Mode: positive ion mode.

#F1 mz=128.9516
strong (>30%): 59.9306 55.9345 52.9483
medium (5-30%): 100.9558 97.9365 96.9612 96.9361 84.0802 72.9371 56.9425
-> Reads as inorganic or metal-containing ion.

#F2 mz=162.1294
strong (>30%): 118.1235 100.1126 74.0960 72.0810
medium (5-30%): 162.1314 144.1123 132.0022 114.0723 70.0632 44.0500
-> By mass alone: 74.0960 C4H12N+, 72.0810 C4H10N+, 44.0500 C2H6N+. Formula: undetermined. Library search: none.

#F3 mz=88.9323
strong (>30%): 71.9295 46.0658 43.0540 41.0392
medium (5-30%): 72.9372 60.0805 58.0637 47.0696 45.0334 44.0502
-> Reads as iron adduct ion (FeHO2+).

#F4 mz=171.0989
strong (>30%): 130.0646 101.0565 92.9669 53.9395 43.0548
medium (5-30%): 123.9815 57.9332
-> By mass alone: 43.0548 C3H7+. Formula: undetermined. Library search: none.

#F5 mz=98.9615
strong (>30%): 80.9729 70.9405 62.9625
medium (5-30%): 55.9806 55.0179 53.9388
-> Reads as inorganic or metal-containing ion.

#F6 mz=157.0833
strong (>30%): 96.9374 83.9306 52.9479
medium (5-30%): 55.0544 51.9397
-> Reads as inorganic or metal-containing ion.

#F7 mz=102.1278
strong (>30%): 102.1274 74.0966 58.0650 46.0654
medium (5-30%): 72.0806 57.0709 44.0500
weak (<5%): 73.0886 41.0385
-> Likely Triethylamine, CCN(CC)CC (C6H15N, [M+H]+). Likely class: Organonitrogen compounds.
Structure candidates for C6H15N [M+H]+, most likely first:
Triethylamine, CCN(CC)CC: 0.80
something else: 0.20
Peak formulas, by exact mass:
102.1274 C6H16N+ precursor
74.0966 C4H12N+ (C2H4 lost)
72.0806 C4H10N+ (C2H6 lost)
58.0650 C3H8N+ (C3H8 lost)
46.0654 C2H8N+ (C4H8 lost)
44.0500 C2H6N+ (C4H10 lost)
41.0385 C3H5+ (C3H11N lost)

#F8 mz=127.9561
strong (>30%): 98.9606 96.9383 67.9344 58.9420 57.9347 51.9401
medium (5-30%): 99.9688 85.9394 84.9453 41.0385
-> Reads as inorganic or metal-containing ion.

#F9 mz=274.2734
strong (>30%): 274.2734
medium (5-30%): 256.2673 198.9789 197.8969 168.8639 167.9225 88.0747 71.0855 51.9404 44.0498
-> Tentative composition C16H36NO2+.

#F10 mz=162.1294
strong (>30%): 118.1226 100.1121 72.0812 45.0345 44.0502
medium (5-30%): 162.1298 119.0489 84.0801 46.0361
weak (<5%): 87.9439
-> By mass alone: 100.1121 C6H14N+, 44.0502 C2H6N+. Formula: undetermined. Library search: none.

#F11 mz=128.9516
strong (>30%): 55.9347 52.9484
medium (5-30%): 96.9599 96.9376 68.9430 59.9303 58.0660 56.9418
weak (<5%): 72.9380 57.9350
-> Reads as inorganic or metal-containing ion.

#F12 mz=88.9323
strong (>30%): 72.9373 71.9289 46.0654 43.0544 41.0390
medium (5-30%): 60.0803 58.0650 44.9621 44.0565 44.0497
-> Reads as iron adduct ion (FeHO2+).

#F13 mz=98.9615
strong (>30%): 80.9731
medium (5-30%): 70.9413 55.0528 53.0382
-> Reads as inorganic or metal-containing ion.

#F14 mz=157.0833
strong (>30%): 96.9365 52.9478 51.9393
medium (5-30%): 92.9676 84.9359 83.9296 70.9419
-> Reads as inorganic or metal-containing ion.

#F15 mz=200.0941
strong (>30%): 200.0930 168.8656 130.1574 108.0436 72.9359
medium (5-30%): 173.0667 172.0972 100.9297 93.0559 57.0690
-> By mass alone: 172.0972 C8H14NO3+, 57.0690 C4H9+. Formula: undetermined. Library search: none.

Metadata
Sample origin: Homo sapiens
MS platform: 6545 Q-TOF LC/MS
Data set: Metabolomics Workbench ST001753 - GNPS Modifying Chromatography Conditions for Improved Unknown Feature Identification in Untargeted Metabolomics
